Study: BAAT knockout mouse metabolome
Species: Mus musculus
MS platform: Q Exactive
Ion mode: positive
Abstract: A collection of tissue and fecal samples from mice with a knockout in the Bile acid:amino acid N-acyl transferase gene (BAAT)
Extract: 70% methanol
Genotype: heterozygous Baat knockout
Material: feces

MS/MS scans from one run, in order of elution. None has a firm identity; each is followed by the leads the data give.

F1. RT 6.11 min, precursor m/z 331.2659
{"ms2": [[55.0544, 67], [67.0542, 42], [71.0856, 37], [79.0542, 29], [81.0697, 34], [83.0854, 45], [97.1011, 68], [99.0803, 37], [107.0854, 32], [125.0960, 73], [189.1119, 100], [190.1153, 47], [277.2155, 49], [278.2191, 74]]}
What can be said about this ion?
Ion formula probably C18H36NO4+. What was isolated is the M+1 isotope of that ion.

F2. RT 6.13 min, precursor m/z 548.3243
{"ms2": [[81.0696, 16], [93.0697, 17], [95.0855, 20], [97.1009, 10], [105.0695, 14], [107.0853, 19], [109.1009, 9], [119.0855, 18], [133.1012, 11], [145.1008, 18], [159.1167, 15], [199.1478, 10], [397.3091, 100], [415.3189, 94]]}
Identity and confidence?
C27H50NO8S+; most likely C27H46O8S as [M+NH4]+. No structure assigned.

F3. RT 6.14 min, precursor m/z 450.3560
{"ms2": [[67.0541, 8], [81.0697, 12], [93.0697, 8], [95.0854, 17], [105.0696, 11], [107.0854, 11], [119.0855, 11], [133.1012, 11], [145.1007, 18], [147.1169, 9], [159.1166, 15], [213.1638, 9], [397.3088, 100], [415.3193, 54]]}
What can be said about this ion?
C27H48NO4+; most likely C27H44O4 as [M+NH4]+. No structure assigned.
Candidates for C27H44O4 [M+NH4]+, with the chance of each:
3beta,7alpha-Dihydroxy-5-cholestenoate, CC(CCCC(C)C1CCC2C3C(O)C=C4CC(O)CCC4(C)C3CCC12C)C(=O)O, p=0.17
CC(CCCC(C)C1CCC2C3=CCC4CC(O)CCC4(C)C3CC(O)C21C)C(=O)O (in silico), p=0.03
something else, p=0.80
Peaks:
415.3193 C27H43O3+ (H2O + NH3 lost)
397.3088 C27H41O2+ (2 H2O + NH3 lost)
213.1638 C16H21+
159.1166 C12H15+
147.1169 C11H15+
145.1007 C11H13+
133.1012 C10H13+
119.0855 C9H11+
107.0854 C8H11+
105.0696 C8H9+
95.0854 C7H11+
93.0697 C7H9+
81.0697 C6H9+
67.0541 C5H7+

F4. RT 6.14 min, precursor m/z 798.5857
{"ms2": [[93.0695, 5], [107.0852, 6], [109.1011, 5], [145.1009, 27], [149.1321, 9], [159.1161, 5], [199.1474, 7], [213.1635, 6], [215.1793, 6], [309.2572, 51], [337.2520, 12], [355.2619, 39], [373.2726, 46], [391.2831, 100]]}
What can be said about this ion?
[2M+NH4]+ of C24H38O4; probably 12-Ketolithocholic acid, CC(CCC(=O)O)C1CCC2C3CCC4CC(O)CCC4(C)C3CC(=O)C12C or a near isomer. This ion alone may not settle the call.
Peaks:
391.2831 C24H39O4+
373.2726 C24H37O3+
355.2619 C24H35O2+
337.2520 C24H33O+
309.2572 C23H33+
215.1793 C16H23+
213.1635 C16H21+
199.1474 C15H19+
159.1161 C12H15+
149.1321 C11H17+
145.1009 C11H13+
109.1011 C8H13+
107.0852 C8H11+
93.0695 C7H9+

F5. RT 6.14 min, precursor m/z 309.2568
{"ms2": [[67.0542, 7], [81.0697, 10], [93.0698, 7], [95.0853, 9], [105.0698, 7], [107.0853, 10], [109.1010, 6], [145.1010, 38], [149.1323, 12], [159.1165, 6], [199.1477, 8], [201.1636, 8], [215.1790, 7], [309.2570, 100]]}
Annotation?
Ion formula probably C23H33+. A better scan would help confirm this.
Peaks:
309.2570 C23H33+ (precursor)
215.1790 C16H23+ (C7H10 lost)
201.1636 C15H21+
199.1477 C15H19+
159.1165 C12H15+
149.1323 C11H17+
145.1010 C11H13+
109.1010 C8H13+
107.0853 C8H11+
105.0698 C8H9+
95.0853 C7H11+
93.0698 C7H9+
81.0697 C6H9+
67.0542 C5H7+

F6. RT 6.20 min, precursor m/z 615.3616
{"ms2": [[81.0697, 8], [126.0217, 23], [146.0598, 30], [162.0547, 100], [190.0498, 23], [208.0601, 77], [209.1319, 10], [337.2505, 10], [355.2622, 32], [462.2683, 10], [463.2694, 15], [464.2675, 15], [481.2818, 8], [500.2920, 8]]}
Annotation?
Ion formula probably C34H51N2O8+.
Peaks:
464.2675 C28H36N2O4+•
463.2694 C26H39O7+
355.2622 C24H35O2+
209.1319 C16H17+
208.0601 C10H10NO4+
190.0498 C10H8NO3+
162.0547 C9H8NO2+
146.0598 C9H8NO+
81.0697 C6H9+

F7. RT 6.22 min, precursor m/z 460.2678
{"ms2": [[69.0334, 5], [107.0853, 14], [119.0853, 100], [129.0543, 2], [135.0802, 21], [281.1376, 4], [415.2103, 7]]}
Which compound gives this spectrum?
Formula candidates: C26H38NO6+, score 0.83. If C26H38NO6+: fragment formulas: 415.2103 C24H31O6+, 135.0802 C9H11O+, 119.0853 C9H11+, 107.0853 C8H11+, 69.0334 C4H5O+. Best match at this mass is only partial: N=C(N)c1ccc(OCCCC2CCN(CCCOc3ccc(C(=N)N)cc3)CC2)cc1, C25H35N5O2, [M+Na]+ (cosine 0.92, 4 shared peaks).

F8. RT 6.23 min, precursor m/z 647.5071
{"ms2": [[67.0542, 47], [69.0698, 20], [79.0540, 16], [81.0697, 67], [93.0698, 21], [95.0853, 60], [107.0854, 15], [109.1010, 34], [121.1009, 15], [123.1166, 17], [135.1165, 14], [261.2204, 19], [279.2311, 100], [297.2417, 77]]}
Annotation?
Ion formula probably C36H71O9+. This ion alone may not settle the call.
Peaks:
297.2417 C18H33O3+
279.2311 C18H31O2+
261.2204 C18H29O+
135.1165 C10H15+
123.1166 C9H15+
109.1010 C8H13+
107.0854 C8H11+
95.0853 C7H11+
93.0698 C7H9+
81.0697 C6H9+
79.0540 C6H7+
69.0698 C5H9+
67.0542 C5H7+
